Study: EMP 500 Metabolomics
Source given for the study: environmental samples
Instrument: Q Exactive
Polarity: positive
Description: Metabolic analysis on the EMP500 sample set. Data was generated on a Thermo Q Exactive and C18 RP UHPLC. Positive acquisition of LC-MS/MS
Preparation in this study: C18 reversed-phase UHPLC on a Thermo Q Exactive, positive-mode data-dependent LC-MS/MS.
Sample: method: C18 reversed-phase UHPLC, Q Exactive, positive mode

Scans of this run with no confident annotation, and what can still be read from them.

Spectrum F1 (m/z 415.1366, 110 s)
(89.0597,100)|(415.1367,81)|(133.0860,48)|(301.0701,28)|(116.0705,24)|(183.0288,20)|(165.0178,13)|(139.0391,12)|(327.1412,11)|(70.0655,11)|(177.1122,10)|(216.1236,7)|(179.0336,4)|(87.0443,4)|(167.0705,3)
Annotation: Small ions: 116.0705 C5H10NO2+, 89.0597 C4H9O2+, 70.0655 C4H8N+. Possible markers: 89.0597 (polyethylene glycol unit). Formula: undetermined. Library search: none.

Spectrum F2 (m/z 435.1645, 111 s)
(217.0861,100) = C13H13O3+|(167.0703,40) = C9H11O3+|(181.0493,21) = C9H9O4+|(89.0597,12) = C4H9O2+|(233.0809,11) = C13H13O4+|(329.1010,11) = C18H17O6+|(331.1166,11) = C18H19O6+|(247.0962,9) = C14H15O4+|(183.0659,8) = C9H11O4+|(417.1534,8) = C22H25O8+ loss of H2O|(173.0598,4) = C11H9O2+|(399.1435,4) = C22H23O7+ loss of 2 H2O|(218.0898,4)|(187.0758,4)|(219.1020,4)|(134.0894,4)|(205.0863,4)|(161.0602,3)|(357.1347,3)|(193.0852,3)|(102.0912,3)
Annotation: Best ion formula, uncertain: C22H27O9+.

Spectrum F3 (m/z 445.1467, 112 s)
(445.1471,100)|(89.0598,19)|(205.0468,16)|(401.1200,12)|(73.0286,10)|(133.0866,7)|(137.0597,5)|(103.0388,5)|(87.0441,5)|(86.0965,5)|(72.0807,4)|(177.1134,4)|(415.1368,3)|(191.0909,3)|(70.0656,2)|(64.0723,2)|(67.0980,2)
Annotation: Precursor loses CH2O to 415.1368. Small ions: 133.0866 C6H13O3+, 103.0388 C4H7O3+, 89.0598 C4H9O2+, 87.0441 C4H7O2+, 86.0965 C5H12N+, 73.0286 C3H5O2+, 72.0807 C4H10N+, 70.0656 C4H8N+. Possible markers: 133.0866 (polyethylene glycol unit), 89.0598 (polyethylene glycol unit), 86.0965 (leucine or isoleucine immonium). Formula: undetermined. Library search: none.
